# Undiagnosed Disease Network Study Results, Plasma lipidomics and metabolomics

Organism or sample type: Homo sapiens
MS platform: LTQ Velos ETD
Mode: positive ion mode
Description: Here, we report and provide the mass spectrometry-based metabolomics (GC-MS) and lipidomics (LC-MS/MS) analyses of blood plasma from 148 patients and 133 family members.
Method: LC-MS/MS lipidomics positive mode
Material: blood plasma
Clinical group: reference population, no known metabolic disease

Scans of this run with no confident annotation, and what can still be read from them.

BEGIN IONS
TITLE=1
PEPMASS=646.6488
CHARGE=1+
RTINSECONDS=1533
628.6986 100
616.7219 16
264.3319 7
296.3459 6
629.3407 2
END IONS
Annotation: Ion formula C43H84NO2+; adduct and structure open. A better scan would help confirm this. Much of the strong signal is not assigned to this ion.

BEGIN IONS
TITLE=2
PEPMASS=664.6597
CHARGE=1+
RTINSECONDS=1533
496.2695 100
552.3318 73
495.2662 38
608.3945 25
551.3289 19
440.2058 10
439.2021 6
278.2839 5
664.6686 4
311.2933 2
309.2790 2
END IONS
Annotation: Ion formula probably C43H86NO3+. Much of the strong signal is not assigned to this ion.

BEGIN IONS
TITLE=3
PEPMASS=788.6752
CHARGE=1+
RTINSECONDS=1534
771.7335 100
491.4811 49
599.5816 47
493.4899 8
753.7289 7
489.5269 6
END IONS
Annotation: Ion formula probably C49H90NO6+. Much of the strong signal is not assigned to this ion.

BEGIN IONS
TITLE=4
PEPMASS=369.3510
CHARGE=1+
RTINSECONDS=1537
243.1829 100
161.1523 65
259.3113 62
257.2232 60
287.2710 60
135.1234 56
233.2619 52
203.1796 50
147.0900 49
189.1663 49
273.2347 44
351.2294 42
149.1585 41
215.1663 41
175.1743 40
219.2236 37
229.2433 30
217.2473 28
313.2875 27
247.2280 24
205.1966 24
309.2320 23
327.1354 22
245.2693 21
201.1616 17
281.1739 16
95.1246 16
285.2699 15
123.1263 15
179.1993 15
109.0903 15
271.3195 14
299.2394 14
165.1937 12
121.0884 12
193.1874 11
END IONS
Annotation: Ion formula C27H45+; adduct and structure open. A better scan would help confirm this.

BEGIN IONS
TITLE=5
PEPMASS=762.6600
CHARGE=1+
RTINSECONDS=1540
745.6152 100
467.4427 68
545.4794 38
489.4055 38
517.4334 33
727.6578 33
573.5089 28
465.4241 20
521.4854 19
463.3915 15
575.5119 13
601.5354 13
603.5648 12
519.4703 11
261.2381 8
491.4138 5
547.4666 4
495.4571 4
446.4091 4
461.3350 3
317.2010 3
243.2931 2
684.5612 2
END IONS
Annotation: Ion formula probably C47H88NO6+.

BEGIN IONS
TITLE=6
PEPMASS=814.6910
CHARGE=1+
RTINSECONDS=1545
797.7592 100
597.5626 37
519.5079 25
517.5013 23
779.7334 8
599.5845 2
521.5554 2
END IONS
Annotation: Ion formula probably C51H92NO6+. A better scan would help confirm this. Much of the strong signal is not assigned to this ion.

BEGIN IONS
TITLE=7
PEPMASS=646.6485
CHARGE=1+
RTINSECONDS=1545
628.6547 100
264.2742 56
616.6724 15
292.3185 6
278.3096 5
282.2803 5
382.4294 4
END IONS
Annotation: Ion formula C43H84NO2+; adduct and structure open. A better scan would help confirm this. Much of the strong signal is not assigned to this ion.

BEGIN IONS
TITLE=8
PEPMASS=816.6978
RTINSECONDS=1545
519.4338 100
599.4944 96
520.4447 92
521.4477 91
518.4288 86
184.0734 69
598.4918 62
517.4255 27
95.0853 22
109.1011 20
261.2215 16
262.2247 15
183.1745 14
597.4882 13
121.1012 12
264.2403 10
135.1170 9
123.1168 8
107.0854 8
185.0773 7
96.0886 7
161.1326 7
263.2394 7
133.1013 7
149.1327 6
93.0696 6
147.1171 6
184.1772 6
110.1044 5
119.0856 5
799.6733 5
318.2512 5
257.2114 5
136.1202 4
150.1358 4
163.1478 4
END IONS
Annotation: Fragments with one fitting formula: 161.1326 C12H17+, 149.1327 C11H17+, 147.1171 C11H15+, 135.1170 C10H15+, 133.1013 C10H13+, 123.1168 C9H15+, 121.1012 C9H13+, 119.0856 C9H11+, 109.1011 C8H13+, 107.0854 C8H11+, 95.0853 C7H11+, 93.0696 C7H9+.

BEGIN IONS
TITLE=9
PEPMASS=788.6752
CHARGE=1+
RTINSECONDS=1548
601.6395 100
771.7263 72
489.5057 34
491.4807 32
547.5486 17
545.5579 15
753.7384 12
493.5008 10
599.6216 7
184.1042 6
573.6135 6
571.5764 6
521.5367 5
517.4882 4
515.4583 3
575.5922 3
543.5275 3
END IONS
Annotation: Ion formula probably C49H90NO6+. A better scan would help confirm this.

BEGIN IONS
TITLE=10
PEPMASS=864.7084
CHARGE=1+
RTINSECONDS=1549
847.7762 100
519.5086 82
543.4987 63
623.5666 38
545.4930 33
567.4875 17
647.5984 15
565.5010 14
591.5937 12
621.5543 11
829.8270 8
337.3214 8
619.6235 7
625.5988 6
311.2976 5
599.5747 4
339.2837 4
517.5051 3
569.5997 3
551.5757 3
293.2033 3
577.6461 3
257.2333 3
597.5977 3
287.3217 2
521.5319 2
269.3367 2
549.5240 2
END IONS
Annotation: Ion formula probably C55H94NO6+. A better scan would help confirm this.

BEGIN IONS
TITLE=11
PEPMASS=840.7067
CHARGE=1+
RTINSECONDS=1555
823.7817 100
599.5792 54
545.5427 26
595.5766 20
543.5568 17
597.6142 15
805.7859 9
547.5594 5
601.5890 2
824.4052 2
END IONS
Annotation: Ion formula C53H94NO6+; adduct and structure open. A better scan would help confirm this.

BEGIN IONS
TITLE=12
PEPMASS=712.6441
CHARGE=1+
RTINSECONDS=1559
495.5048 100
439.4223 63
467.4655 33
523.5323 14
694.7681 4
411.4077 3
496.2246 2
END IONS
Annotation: Ion formula C43H86NO6+; adduct and structure open. A better scan would help confirm this.

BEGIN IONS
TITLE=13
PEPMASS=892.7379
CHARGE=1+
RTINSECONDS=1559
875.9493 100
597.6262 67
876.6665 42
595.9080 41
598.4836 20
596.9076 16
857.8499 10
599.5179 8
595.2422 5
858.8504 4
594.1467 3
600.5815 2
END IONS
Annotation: Ion formula C57H98NO6+; adduct and structure open. A better scan would help confirm this. Much of the strong signal is not assigned to this ion.

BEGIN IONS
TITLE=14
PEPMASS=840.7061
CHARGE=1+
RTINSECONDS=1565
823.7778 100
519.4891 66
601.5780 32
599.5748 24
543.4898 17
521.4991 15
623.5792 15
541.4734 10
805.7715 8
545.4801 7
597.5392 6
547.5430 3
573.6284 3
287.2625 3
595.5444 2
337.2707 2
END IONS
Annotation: Ion formula probably C53H94NO6+.

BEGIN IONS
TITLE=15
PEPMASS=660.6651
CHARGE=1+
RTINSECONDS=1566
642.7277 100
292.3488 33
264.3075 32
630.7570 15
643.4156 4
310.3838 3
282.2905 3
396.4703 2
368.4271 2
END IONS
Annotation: Ion formula C44H86NO2+; adduct and structure open. A better scan would help confirm this. Much of the strong signal is not assigned to this ion.

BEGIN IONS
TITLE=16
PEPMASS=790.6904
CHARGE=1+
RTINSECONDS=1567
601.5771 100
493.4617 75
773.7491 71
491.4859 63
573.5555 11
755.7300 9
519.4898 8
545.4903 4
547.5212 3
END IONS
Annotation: Ion formula probably C49H92NO6+. Estimated probability 0.56.
Peak formulas, by exact mass: 493.4617 = C32H61O3+ | 601.5771 = C37H77O5+ loss of C12H15NO
